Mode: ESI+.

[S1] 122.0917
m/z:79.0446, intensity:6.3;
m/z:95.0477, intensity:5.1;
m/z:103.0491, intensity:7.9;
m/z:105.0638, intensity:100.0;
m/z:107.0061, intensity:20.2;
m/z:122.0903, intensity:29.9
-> Precursor loses NH3 to 105.0638. tR 6.5 min.

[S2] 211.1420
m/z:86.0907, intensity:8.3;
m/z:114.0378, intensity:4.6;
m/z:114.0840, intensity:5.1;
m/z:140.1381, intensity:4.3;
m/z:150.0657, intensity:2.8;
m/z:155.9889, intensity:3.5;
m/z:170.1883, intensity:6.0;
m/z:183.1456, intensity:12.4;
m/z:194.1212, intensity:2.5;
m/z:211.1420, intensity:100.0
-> Ion formula probably C9H20N2NaO2+. A better scan would help confirm this. tR 6.6 min.

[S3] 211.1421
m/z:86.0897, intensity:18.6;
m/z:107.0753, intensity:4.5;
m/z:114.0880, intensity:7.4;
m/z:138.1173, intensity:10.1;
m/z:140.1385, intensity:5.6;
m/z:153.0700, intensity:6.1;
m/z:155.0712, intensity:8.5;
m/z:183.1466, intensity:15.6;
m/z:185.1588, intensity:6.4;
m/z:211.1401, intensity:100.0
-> Ion formula probably C9H20N2NaO2+. A better scan would help confirm this. tR 6.6 min.

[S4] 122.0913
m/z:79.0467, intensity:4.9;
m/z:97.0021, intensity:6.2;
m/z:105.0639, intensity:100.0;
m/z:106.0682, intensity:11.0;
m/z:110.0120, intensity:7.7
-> Ion formula probably C3H12N3O2+. A better scan would help confirm this. tR 7.0 min.

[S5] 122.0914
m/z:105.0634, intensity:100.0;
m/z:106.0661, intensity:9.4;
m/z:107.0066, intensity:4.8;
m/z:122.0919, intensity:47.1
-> Ion formula probably C3H12N3O2+. A better scan would help confirm this. tR 7.1 min.

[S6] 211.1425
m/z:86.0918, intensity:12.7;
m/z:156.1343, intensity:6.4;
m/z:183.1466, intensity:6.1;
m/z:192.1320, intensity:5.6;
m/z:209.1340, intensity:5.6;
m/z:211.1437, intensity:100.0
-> Composition C11H19N2O2+; not identified further. A better scan would help confirm this. tR 7.1 min.

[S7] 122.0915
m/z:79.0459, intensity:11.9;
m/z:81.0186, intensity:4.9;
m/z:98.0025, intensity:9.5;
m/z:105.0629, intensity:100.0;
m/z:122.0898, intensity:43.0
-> Ion formula probably C3H12N3O2+. A better scan would help confirm this. tR 7.2 min.

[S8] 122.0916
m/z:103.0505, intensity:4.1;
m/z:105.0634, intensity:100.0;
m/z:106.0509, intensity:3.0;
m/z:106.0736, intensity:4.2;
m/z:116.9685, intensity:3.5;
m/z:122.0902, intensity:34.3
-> Ion formula probably C3H12N3O2+. A better scan would help confirm this. tR 7.3 min.

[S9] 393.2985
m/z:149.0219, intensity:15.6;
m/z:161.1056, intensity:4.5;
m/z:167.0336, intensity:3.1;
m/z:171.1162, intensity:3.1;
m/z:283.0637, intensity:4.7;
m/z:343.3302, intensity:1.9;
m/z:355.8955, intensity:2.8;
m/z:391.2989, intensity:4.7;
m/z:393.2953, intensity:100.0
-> Ion formula probably C22H42NaO4+. A better scan would help confirm this. tR 7.6 min.

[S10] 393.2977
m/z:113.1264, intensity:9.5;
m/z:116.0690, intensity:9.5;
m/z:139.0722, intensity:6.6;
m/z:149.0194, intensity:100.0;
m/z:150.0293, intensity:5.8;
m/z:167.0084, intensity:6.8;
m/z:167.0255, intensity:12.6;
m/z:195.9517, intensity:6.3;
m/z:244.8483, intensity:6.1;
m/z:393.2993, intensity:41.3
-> C22H42NaO4+; most likely C22H42O4 as [M+Na]+. No structure assigned. A better scan would help confirm this. (p = 0.78). tR 7.6 min.
Fragment ions: m/z 393.2993 C22H42NaO4+ (precursor); m/z 139.0722 C6H12NaO2+
Structure candidates for C22H42O4 [M+Na]+, most likely first: 16% Dioctyl adipate, CCCCCCCCOC(=O)CCCCC(=O)OCCCCCCCC; 84% not listed

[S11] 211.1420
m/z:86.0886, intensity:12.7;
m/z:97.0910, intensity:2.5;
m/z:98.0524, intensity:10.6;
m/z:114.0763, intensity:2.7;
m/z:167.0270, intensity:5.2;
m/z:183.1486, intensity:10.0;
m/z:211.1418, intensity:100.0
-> Ion formula probably C9H20N2NaO2+. A better scan would help confirm this. tR 7.7 min.

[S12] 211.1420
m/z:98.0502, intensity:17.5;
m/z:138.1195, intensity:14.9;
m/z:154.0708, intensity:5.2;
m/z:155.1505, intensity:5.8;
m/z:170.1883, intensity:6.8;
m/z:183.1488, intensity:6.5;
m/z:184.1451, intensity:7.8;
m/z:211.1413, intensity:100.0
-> Ion formula probably C9H20N2NaO2+. A better scan would help confirm this. tR 7.7 min.

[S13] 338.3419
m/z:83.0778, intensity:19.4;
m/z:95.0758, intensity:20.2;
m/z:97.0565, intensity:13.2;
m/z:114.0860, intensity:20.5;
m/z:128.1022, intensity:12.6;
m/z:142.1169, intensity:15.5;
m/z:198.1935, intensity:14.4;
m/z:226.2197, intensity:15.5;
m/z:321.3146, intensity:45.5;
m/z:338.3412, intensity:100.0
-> Ion formula probably C22H44NO+. tR 7.7 min.

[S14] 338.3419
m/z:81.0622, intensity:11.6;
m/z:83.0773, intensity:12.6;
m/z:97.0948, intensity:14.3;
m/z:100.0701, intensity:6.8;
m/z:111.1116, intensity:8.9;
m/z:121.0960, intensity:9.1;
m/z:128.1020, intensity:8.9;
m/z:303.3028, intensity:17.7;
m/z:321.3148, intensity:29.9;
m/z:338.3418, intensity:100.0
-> A weak lead: FA 22:1 amide, C22H43NO, [M+H]+. tR 7.8 min.

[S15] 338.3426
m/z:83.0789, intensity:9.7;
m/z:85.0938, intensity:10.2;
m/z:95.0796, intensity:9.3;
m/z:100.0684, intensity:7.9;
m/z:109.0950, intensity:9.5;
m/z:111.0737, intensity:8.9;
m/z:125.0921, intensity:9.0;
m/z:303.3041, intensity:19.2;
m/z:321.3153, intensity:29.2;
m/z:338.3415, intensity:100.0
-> A weak lead: FA 22:1 amide, C22H43NO, [M+H]+. tR 7.8 min.

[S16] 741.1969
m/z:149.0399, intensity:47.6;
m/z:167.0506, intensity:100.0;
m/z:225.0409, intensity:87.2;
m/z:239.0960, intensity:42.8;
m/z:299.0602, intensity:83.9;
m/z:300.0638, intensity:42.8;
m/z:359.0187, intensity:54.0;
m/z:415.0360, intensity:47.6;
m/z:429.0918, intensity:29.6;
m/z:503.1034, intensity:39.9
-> Reads as siloxane background ion. A better scan would help confirm this. (p = 0.93). tR 8.4 min.

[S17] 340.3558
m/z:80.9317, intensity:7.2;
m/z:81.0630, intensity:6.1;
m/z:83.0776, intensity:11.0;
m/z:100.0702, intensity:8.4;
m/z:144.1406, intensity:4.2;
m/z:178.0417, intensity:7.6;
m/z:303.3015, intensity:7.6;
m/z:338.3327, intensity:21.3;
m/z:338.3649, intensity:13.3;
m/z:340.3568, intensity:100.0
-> Ion formula probably C22H46NO+. A better scan would help confirm this. tR 8.5 min.

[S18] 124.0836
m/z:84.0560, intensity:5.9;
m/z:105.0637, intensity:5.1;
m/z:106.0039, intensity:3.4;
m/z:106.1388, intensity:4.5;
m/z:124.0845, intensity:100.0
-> Ion formula probably C4H11N3Na+. A better scan would help confirm this. tR 8.7 min.

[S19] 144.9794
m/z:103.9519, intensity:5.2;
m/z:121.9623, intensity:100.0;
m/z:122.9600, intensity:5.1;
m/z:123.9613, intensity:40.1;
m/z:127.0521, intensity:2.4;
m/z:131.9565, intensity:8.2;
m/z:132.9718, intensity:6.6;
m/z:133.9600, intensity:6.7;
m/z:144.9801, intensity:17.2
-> Reads as inorganic or metal-containing ion. A better scan would help confirm this. (p = 0.76). tR 8.8 min.

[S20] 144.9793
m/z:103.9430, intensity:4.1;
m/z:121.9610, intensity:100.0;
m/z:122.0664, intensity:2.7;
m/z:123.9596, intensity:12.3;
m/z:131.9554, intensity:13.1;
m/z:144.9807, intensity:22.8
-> Reads as inorganic or metal-containing ion. A better scan would help confirm this. (p = 0.74). tR 8.9 min.

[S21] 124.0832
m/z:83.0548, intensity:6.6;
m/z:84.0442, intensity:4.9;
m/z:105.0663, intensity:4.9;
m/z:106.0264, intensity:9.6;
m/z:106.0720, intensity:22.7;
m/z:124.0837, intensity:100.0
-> Precursor loses H2O to 106.0720. tR 8.9 min.

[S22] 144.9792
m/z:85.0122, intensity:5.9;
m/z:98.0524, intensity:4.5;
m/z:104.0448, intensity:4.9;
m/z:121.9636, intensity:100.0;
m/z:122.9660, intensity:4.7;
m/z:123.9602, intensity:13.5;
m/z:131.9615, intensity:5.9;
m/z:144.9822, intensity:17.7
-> Reads as inorganic or metal-containing ion. A better scan would help confirm this. (p = 0.74). tR 8.9 min.

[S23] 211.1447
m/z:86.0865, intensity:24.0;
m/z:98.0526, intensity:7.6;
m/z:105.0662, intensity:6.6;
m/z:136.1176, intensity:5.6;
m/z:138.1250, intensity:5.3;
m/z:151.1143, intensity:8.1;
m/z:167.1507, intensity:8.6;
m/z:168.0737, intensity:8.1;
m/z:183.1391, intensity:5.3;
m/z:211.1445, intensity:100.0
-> Ion formula probably C11H19N2O2+. A better scan would help confirm this. tR 9.0 min.

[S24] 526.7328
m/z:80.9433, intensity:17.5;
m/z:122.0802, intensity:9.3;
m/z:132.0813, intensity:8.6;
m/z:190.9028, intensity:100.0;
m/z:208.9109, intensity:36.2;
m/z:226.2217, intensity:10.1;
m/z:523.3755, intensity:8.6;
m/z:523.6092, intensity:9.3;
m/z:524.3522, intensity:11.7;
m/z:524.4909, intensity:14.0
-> Unknown. tR 9.0 min.

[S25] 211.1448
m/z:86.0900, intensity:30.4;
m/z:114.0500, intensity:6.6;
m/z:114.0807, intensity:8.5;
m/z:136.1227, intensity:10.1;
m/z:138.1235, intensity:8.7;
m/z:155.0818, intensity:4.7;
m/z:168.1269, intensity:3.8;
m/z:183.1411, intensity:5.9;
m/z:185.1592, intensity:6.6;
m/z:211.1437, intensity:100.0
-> Ion formula probably C11H19N2O2+. A better scan would help confirm this. tR 9.1 min.

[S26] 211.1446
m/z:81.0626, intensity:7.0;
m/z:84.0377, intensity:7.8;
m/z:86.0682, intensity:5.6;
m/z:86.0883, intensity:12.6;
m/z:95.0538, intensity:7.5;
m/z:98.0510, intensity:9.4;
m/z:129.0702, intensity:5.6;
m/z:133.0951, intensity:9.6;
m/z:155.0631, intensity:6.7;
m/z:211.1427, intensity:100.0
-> Ion formula probably C11H19N2O2+. A better scan would help confirm this. tR 9.3 min.

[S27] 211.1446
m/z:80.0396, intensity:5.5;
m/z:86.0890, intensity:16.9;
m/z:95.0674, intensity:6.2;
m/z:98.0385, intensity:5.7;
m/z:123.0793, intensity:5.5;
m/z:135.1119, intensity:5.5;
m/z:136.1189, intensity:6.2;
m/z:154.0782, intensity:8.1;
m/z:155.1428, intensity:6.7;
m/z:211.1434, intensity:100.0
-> Composition C11H19N2O2+; not identified further. A better scan would help confirm this. tR 9.3 min.

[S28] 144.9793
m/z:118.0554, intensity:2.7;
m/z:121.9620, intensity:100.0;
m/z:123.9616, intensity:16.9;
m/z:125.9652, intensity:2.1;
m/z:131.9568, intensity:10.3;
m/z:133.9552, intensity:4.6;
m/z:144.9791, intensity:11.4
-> Reads as inorganic or metal-containing ion. A better scan would help confirm this. (p = 0.66). tR 9.3 min.

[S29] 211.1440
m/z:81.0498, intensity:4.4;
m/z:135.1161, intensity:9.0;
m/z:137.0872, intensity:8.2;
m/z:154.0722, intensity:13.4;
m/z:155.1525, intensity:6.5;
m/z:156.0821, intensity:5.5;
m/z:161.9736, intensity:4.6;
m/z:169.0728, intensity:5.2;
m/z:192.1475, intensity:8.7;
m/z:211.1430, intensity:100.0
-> C11H19N2O2+; most likely C11H18N2O2 as [M+H]+. No structure assigned. tR 9.4 min.

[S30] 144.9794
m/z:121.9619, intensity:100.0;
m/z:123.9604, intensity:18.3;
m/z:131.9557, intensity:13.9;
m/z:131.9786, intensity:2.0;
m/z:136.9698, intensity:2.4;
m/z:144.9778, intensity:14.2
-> Reads as inorganic or metal-containing ion. (p = 0.80). tR 9.4 min.

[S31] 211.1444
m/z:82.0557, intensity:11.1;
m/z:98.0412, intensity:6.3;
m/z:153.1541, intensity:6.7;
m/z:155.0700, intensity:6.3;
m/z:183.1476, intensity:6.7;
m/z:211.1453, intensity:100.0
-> Ion formula probably C11H19N2O2+. tR 9.4 min.

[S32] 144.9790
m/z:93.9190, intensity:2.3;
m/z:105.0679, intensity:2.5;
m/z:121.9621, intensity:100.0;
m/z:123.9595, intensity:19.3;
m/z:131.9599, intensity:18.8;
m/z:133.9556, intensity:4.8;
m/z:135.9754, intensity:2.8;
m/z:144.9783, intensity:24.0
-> Reads as inorganic or metal-containing ion. (p = 0.80). tR 9.4 min.

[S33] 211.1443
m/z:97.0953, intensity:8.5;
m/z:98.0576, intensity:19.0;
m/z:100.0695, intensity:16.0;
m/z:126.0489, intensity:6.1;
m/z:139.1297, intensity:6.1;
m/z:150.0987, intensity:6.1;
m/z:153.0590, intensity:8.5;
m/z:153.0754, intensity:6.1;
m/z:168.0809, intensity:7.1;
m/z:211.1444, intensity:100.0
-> Composition C11H19N2O2+; not identified further. A better scan would help confirm this. tR 9.4 min.

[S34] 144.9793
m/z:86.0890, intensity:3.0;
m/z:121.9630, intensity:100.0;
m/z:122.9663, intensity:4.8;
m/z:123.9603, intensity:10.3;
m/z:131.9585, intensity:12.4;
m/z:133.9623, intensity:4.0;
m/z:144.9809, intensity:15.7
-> Reads as inorganic or metal-containing ion. A better scan would help confirm this. (p = 0.58). tR 9.5 min.

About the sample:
Mass spectrometer: maXis
Study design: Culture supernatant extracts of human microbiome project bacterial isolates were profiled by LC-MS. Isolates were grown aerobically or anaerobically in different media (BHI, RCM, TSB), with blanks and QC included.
Run type: blank
Method: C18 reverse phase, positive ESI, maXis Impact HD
Title: HMP cultures full set
